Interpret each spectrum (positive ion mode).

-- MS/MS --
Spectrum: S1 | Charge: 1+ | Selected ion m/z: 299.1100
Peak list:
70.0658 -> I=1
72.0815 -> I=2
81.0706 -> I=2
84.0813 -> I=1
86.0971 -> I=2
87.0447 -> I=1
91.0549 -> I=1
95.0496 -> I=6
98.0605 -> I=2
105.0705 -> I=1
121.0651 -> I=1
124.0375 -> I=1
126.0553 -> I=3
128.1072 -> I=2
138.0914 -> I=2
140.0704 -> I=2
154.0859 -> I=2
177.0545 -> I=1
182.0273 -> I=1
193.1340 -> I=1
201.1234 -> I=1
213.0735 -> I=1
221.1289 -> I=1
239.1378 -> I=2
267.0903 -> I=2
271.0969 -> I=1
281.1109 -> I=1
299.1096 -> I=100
Low-mass fragments fit 138.0914 C8H12NO+, 128.1072 C7H14NO+, 126.0553 C6H8NO2+, 121.0651 C8H9O+, 105.0705 C8H9+, 98.0605 C5H8NO+, 95.0496 C6H7O+, 91.0549 C7H7+, 87.0447 C4H7O2+, 86.0971 C5H12N+, 84.0813 C5H10N+, 72.0815 C4H10N+. Often a marker: 91.0549 (benzyl or tropylium), 86.0971 (leucine or isoleucine immonium), 84.0813 (lysine or pipecolate immonium); isomers are possible. No confident formula. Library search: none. It comes off at 8.7 min.

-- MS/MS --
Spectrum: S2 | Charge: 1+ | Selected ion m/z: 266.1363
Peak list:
70.0657 -> I=2 C4H8N+
81.0706 -> I=2 C6H9+
91.0548 -> I=2 C7H7+
98.0968 -> I=2 C6H12N+
101.0602 -> I=2 C5H9O2+
105.0702 -> I=3 C8H9+
107.0493 -> I=2 C7H7O+
120.0808 -> I=4 C8H10N+
121.0287 -> I=8 C7H5O2+
127.0727 -> I=2 C5H12NaO2+
134.0601 -> I=2 C8H8NO+
136.0757 -> I=10 C8H10NO+
147.0437 -> I=3 C9H7O2+
160.0752 -> I=2 C10H10NO+
178.0863 -> I=4 C10H12NO2+ (loss of C2H9NaO2)
180.0656 -> I=7
182.0497 -> I=9
188.0702 -> I=3
204.1365 -> I=3 C11H19NNaO+ (loss of CH2O3)
206.0812 -> I=10
208.0688 -> I=2
220.0984 -> I=2
234.0752 -> I=2
238.1091 -> I=2
248.0932 -> I=6
248.1300 -> I=2
248.2384 -> I=2
266.1377 -> I=100 C12H21NNaO4+ (precursor)
Best ion formula, uncertain: C12H21NNaO4+. This scan alone may not settle the call. (p = 0.78). It comes off at 8.8 min.

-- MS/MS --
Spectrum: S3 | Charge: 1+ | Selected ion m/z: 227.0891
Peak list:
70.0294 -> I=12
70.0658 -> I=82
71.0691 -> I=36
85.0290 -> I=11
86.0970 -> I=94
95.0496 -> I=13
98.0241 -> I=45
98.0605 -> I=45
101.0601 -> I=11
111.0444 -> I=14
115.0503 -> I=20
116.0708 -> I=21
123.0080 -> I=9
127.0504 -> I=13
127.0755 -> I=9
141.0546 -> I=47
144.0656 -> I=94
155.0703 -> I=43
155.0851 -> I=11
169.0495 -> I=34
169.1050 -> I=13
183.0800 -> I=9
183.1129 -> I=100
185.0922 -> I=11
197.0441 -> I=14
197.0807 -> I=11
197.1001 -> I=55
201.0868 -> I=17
Low-mass fragments fit 155.0703 C8H11O3+, 127.0755 C7H11O2+, 116.0708 C5H10NO2+, 101.0601 C5H9O2+, 98.0605 C5H8NO+, 85.0290 C4H5O2+. No confident formula. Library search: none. It comes off at 8.7 min.

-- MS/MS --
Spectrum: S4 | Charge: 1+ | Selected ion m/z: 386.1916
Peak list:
70.0658 -> I=18 C4H8N+
72.0815 -> I=7 C4H10N+
84.0450 -> I=99 C4H6NO+
85.0403 -> I=7 C3H5N2O+
86.0970 -> I=100 C5H12N+
102.0554 -> I=16 C4H8NO2+
113.0348 -> I=7 C4H5N2O2+
116.0709 -> I=84 C5H10NO2+
117.0549 -> I=7 C5H9O3+
129.0660 -> I=11 C5H9N2O2+
130.0500 -> I=19 C5H8NO3+
130.0864 -> I=11 C6H12NO2+
132.1020 -> I=41 C6H14NO2+
141.1023 -> I=16 C7H13N2O+
144.0656 -> I=9 C6H10NO3+
145.0495 -> I=8 C6H9O4+
146.1175 -> I=14 C7H16NO2+
157.0430 -> I=7
162.0761 -> I=60 C6H12NO4+
167.0816 -> I=18 C8H11N2O2+
169.0972 -> I=13 C8H13N2O2+
176.0918 -> I=17 C7H14NO4+
195.0765 -> I=29 C9H11N2O3+
197.1285 -> I=24 C10H17N2O2+
211.1078 -> I=22 C10H15N2O3+
227.1027 -> I=19 C10H15N2O4+
241.9712 -> I=8
255.0970 -> I=11
Likely formula C17H27N3O7 ([M+H]+, ion C17H28N3O7+). (p = 0.76). It comes off at 8.8 min.

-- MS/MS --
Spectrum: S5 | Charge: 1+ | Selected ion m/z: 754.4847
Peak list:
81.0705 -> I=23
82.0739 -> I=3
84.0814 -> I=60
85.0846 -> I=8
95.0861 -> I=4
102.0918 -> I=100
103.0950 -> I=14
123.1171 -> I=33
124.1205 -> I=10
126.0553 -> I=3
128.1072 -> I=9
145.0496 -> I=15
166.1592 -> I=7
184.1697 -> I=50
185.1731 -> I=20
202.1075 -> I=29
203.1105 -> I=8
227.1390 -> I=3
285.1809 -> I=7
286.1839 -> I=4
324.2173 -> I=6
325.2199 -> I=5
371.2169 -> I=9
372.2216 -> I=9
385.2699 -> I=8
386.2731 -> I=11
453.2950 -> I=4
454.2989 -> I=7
Low-mass fragments fit 166.1592 C11H20N+, 128.1072 C7H14NO+, 123.1171 C9H15+, 102.0918 C5H12NO+, 84.0814 C5H10N+, 81.0705 C6H9+. Often a marker: 84.0814 (lysine or pipecolate immonium); isomers are possible. Formula candidates: C39H68N3O11+, score 0.20. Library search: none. It comes off at 8.7 min.

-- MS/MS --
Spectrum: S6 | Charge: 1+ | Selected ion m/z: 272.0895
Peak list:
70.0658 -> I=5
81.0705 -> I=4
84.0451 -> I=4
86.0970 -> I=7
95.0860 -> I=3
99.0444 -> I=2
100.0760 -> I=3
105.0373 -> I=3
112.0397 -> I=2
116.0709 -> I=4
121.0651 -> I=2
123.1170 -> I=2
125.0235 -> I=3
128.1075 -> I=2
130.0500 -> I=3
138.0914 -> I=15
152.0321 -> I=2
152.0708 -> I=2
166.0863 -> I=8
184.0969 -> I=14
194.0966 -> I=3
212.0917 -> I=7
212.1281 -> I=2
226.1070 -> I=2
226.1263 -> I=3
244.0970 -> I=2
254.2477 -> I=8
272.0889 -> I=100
Low-mass fragments fit 152.0708 C8H10NO2+, 138.0914 C8H12NO+, 130.0500 C5H8NO3+, 128.1075 C7H14NO+, 125.0235 C6H5O3+, 121.0651 C8H9O+, 116.0709 C5H10NO2+, 112.0397 C5H6NO2+, 100.0760 C5H10NO+, 99.0444 C5H7O2+, 95.0860 C7H11+, 86.0970 C5H12N+, 84.0451 C4H6NO+, 81.0705 C6H9+. Often a marker: 86.0970 (leucine or isoleucine immonium), 84.0451 (glutamate or glutamine fragment); isomers are possible. No confident formula. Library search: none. It comes off at 8.8 min.

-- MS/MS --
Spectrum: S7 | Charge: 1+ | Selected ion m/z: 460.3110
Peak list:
70.0659 -> I=6
72.0815 -> I=7
73.0292 -> I=8 C3H5O2+
73.0655 -> I=39 C4H9O+
81.0705 -> I=4
84.0814 -> I=4
86.0970 -> I=6
87.0446 -> I=11 C4H7O2+
89.0603 -> I=100 C4H9O2+
91.0546 -> I=2
99.0445 -> I=7 C5H7O2+
107.0709 -> I=3
115.0392 -> I=11 C5H7O3+
117.0548 -> I=4
117.0913 -> I=58 C6H13O2+
127.0729 -> I=3
129.0550 -> I=4
133.0861 -> I=62 C6H13O3+
140.1433 -> I=4
159.0650 -> I=6 C7H11O4+
161.1174 -> I=17 C8H17O3+
174.1491 -> I=3
177.1122 -> I=18 C8H17O4+
327.2011 -> I=3
363.1705 -> I=3
411.2206 -> I=3
443.2862 -> I=12 C20H43O10+ (loss of NH3)
460.3154 -> I=8 C20H46NO10+ (precursor)
[M+NH4]+ of C20H42O10, probably PEG-10EO, CCOCCOCCOCCOCCOCCOCCOCCOCCOCCO. Likely class: Organooxygen compounds. (p = 0.72). It comes off at 8.8 min.
Chance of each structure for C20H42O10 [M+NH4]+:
- PEG-10EO, CCOCCOCCOCCOCCOCCOCCOCCOCCOCCO: 72%
- none of these: 28%

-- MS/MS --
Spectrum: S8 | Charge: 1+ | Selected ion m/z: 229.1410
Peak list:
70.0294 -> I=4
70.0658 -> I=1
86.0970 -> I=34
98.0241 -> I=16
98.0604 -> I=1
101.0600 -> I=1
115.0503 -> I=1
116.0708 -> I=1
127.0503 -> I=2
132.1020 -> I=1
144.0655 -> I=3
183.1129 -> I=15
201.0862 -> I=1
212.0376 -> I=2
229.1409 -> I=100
Low-mass fragments fit 86.0970 C5H12N+. Often a marker: 86.0970 (leucine or isoleucine immonium); isomers are possible. No confident formula. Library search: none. It comes off at 8.8 min.

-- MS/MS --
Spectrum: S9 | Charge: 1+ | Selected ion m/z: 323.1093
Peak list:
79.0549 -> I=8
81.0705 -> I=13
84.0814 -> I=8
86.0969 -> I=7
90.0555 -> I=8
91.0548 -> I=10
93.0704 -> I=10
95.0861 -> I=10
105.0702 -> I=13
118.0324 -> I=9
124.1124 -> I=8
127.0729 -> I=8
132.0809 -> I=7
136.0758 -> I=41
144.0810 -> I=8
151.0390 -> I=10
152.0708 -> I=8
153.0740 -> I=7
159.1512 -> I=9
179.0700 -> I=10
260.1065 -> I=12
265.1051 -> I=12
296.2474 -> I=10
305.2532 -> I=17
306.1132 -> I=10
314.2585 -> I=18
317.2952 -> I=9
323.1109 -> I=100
Low-mass fragments fit 151.0390 C8H7O3+, 105.0702 C8H9+, 95.0861 C7H11+, 93.0704 C7H9+, 91.0548 C7H7+, 90.0555 C3H8NO2+, 86.0969 C5H12N+, 84.0814 C5H10N+, 81.0705 C6H9+, 79.0549 C6H7+. Often a marker: 91.0548 (benzyl or tropylium), 86.0969 (leucine or isoleucine immonium), 84.0814 (lysine or pipecolate immonium); isomers are possible. No confident formula. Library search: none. It comes off at 8.7 min.

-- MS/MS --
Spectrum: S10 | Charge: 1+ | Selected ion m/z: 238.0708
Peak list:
81.0341 -> I=7 C5H5O+
84.0450 -> I=39 C4H6NO+
91.0547 -> I=3
96.0449 -> I=9 C5H6NO+
97.0289 -> I=2
107.0495 -> I=7 C7H7O+
114.0553 -> I=81 C5H8NO2+
119.0494 -> I=3
121.0650 -> I=3
123.0444 -> I=3
135.0441 -> I=2
136.0758 -> I=30 C8H10NO+
142.0499 -> I=100 C6H8NO3+ (loss of C5H4O2)
164.0706 -> I=22 C9H10NO2+ (loss of C2H2O3)
165.0546 -> I=7 C9H9O3+ (loss of C2H3NO2)
170.0448 -> I=5 C7H8NO4+ (loss of C4H4O)
178.0856 -> I=2
182.0812 -> I=8 C9H12NO3+ (loss of C2O2)
192.0652 -> I=7 C10H10NO3+ (loss of CH2O2)
192.1016 -> I=4
238.0713 -> I=9 C11H12NO5+ (precursor)
Tentatively O=C(CN1C(=O)CCC1C(=O)O)c1ccco1 (C11H11NO5, [M+H]+). Likely class: Carboxylic acids and derivatives. (p = 0.66). It comes off at 8.7 min.
Chance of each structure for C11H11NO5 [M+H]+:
- O=C(CN1C(=O)CCC1C(=O)O)c1ccco1: 66%
- none of these: 34%

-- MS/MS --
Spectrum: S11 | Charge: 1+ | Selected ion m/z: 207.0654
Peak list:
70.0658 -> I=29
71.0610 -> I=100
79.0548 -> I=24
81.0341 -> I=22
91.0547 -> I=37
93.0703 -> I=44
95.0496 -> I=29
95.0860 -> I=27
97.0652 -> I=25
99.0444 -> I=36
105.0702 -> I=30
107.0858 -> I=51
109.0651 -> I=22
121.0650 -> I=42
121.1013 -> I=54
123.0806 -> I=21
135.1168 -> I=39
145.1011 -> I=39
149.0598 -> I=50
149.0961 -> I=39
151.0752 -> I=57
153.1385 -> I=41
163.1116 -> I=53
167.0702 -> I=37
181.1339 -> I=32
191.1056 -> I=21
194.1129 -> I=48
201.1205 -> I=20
Mass differences fit C3H2O3 to 121.0650. Low-mass fragments fit 121.0650 C8H9O+, 109.0651 C7H9O+, 105.0702 C8H9+, 99.0444 C5H7O2+, 97.0652 C6H9O+, 95.0496 C6H7O+, 93.0703 C7H9+, 91.0547 C7H7+, 81.0341 C5H5O+, 79.0548 C6H7+, 71.0610 C3H7N2+, 70.0658 C4H8N+. Often a marker: 91.0547 (benzyl or tropylium), 70.0658 (proline immonium); isomers are possible. No confident formula. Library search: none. It comes off at 8.8 min.

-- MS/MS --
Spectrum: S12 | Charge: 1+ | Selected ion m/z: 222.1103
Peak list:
86.0606 -> I=2
91.0547 -> I=5 C7H7+
93.0704 -> I=8 C7H9+
95.0497 -> I=5 C6H7O+
103.0547 -> I=4 C8H7+
108.0448 -> I=3
118.0325 -> I=2
121.0651 -> I=100 C8H9O+
122.0602 -> I=2
136.0393 -> I=2
136.0756 -> I=4
138.0545 -> I=2
150.0546 -> I=3
150.0909 -> I=3
164.0704 -> I=13
178.0500 -> I=4
178.0862 -> I=5
178.1215 -> I=2
181.0757 -> I=2
182.0814 -> I=3
182.1176 -> I=4
192.1011 -> I=2
194.0809 -> I=3
196.0965 -> I=3
206.0811 -> I=6
206.1177 -> I=3
209.1191 -> I=2
Best ion formula, uncertain: C10H17NNaO3+. This ion alone may not settle the call. (p = 0.58). It comes off at 8.7 min.

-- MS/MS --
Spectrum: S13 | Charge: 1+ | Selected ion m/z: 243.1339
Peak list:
70.0658 -> I=4 C4H8N+
72.0815 -> I=18 C4H10N+
84.0450 -> I=61 C4H6NO+
85.0483 -> I=24
86.0489 -> I=12
86.0970 -> I=100 C5H12N+
87.1003 -> I=32
88.1035 -> I=10
99.0446 -> I=3
100.0762 -> I=3
107.0495 -> I=7 C7H7O+
114.0553 -> I=5 C5H8NO2+
118.0865 -> I=7 C5H12NO2+
129.0667 -> I=3
132.1021 -> I=27 C6H14NO2+
133.1056 -> I=17
134.1067 -> I=21
135.0441 -> I=6 C8H7O2+
153.0549 -> I=4
159.0917 -> I=6 C10H11N2+ (loss of CH8O4)
171.0440 -> I=4
171.0800 -> I=3
187.0504 -> I=5
197.1285 -> I=16 C10H17N2O2+ (loss of CH2O2)
198.1319 -> I=4
199.0750 -> I=7
199.1341 -> I=35
227.0686 -> I=3
Likely formula C11H18N2O4 ([M+H]+, ion C11H19N2O4+). Likely class: Carboxylic acids and derivatives. (p = 0.86). It comes off at 8.6 min.

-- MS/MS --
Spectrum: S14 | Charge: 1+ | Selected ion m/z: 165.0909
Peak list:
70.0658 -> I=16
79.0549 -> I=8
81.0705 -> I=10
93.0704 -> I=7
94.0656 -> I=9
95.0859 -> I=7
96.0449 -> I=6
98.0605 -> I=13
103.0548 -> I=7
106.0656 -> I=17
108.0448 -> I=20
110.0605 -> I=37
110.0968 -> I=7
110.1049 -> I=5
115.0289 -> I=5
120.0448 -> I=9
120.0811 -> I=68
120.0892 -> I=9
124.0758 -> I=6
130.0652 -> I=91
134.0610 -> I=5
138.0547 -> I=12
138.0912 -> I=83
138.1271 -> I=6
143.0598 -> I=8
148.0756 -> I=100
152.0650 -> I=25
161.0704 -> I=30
Low-mass fragments fit 124.0758 C7H10NO+, 120.0811 C8H10N+, 110.0605 C6H8NO+, 108.0448 C6H6NO+, 106.0656 C7H8N+, 103.0548 C8H7+, 98.0605 C5H8NO+, 96.0449 C5H6NO+, 95.0859 C7H11+, 94.0656 C6H8N+, 93.0704 C7H9+, 81.0705 C6H9+, 79.0549 C6H7+, 70.0658 C4H8N+. Often a marker: 120.0811 (phenylalanine immonium), 70.0658 (proline immonium); isomers are possible. No confident formula. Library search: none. It comes off at 8.7 min.

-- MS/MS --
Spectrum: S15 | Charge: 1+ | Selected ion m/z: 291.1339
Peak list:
84.0450 -> I=23 C4H6NO+
120.0810 -> I=100 C8H10N+
186.0913 -> I=12 C12H12NO+
195.0288 -> I=2
231.0289 -> I=8
231.0645 -> I=3
231.1127 -> I=38 C13H15N2O2+ (loss of C2H4O2)
259.1076 -> I=32 C14H15N2O3+ (loss of CH4O)
273.0394 -> I=20
273.0750 -> I=3
Tentatively COC(=O)CCC1NC(=O)C(Cc2ccccc2)NC1=O or a related isomer (C15H18N2O4, [M+H]+). Likely class: Carboxylic acids and derivatives. (p = 0.66). It comes off at 8.7 min.
Chance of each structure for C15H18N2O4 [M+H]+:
- COC(=O)CCC1NC(=O)C(Cc2ccccc2)NC1=O: 66%
- none of these: 34%

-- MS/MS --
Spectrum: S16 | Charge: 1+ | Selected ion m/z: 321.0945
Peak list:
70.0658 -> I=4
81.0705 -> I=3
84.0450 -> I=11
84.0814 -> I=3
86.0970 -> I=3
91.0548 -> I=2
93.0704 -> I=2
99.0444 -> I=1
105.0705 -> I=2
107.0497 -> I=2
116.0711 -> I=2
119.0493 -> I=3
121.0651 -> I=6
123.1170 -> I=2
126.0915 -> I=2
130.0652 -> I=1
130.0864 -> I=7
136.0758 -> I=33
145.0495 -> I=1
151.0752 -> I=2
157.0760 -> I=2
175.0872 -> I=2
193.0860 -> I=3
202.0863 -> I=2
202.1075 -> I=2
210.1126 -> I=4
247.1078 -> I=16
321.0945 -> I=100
Low-mass fragments fit 157.0760 C10H9N2+, 136.0758 C8H10NO+, 130.0864 C6H12NO2+, 123.1170 C9H15+, 121.0651 C8H9O+, 116.0711 C5H10NO2+, 107.0497 C7H7O+, 91.0548 C7H7+, 86.0970 C5H12N+, 84.0814 C5H10N+, 84.0450 C4H6NO+, 81.0705 C6H9+. Often a marker: 136.0758 (tyrosine immonium), 84.0450 (glutamate or glutamine fragment); isomers are possible. No confident formula. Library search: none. It comes off at 8.7 min.

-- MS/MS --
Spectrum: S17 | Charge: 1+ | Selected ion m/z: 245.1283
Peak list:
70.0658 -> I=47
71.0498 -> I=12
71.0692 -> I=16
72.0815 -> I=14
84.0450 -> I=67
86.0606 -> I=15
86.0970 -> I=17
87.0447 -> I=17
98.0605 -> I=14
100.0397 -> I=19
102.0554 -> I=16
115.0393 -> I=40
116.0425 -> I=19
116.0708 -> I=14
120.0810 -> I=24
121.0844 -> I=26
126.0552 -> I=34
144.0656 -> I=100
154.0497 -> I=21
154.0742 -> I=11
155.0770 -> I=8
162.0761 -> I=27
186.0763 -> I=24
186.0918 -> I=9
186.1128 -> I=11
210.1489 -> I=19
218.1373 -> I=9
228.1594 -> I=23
Best ion formula, uncertain: C14H17N2O2+. Some main peaks are unassigned, so the spectrum may be mixed. It comes off at 8.8 min.

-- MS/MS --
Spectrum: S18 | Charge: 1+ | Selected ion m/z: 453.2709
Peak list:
70.0659 -> I=17 C4H8N+
81.0711 -> I=3
84.0450 -> I=10 C4H6NO+
84.0820 -> I=4
86.0970 -> I=27 C5H12N+
91.0555 -> I=3
95.0502 -> I=2
98.0613 -> I=3
100.1127 -> I=5 C6H14N+
105.0712 -> I=3
114.0926 -> I=3
120.0817 -> I=3
121.0659 -> I=3
123.1179 -> I=4 C9H15+
127.0732 -> I=7
132.1020 -> I=11 C6H14NO2+
138.1279 -> I=5 C9H16N+
139.0741 -> I=3
155.1557 -> I=4
183.1493 -> I=8 C10H19N2O+
197.1283 -> I=16 C10H17N2O2+
202.1099 -> I=3
209.1664 -> I=3
211.1443 -> I=100 C11H19N2O2+
225.1253 -> I=3
243.1342 -> I=21 C11H19N2O4+
350.1636 -> I=5
435.1953 -> I=4
Best ion formula, uncertain: C22H37N4O6+. (p = 0.68). It comes off at 8.7 min.

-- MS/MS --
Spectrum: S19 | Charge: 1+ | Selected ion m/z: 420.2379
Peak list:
70.0658 -> I=23 C4H8N+
72.0814 -> I=20 C4H10N+
79.0550 -> I=10 C6H7+
81.0705 -> I=40 C6H9+
82.0738 -> I=11
84.0813 -> I=27 C5H10N+
86.0971 -> I=24 C5H12N+
91.0545 -> I=12 C7H7+
95.0860 -> I=9 C7H11+
101.0601 -> I=13 C5H9O2+
105.0702 -> I=12 C8H9+
114.0917 -> I=16 C6H12NO+
116.0710 -> I=17 C5H10NO2+
119.0494 -> I=63 C8H7O+
120.0528 -> I=32
120.0810 -> I=21 C8H10N+
121.0649 -> I=11 C8H9O+
123.1171 -> I=54 C9H15+
124.1207 -> I=25
127.0731 -> I=24
139.0728 -> I=21
163.0753 -> I=100 C10H11O2+
164.0790 -> I=88
202.1079 -> I=11 C9H16NO4+
220.1333 -> I=72 C13H18NO2+
221.1367 -> I=93
222.1103 -> I=28
348.1220 -> I=12
Likely formula C23H33NO6 ([M+H]+, ion C23H34NO6+). Likely class: Benzene and substituted derivatives. This scan alone may not settle the call. (p = 0.86). It comes off at 8.7 min.
Chance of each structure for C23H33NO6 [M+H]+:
- Cc1ccc(C(=O)OCCN2C(C)(C)CC(OC(=O)CCC(=O)O)CC2(C)C)cc1 (in silico): 13%
- none of these: 87%

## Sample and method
Study organism: Streptomyces
Mass spectrometer: Q Exactive
Run details: extract: methanol
Project: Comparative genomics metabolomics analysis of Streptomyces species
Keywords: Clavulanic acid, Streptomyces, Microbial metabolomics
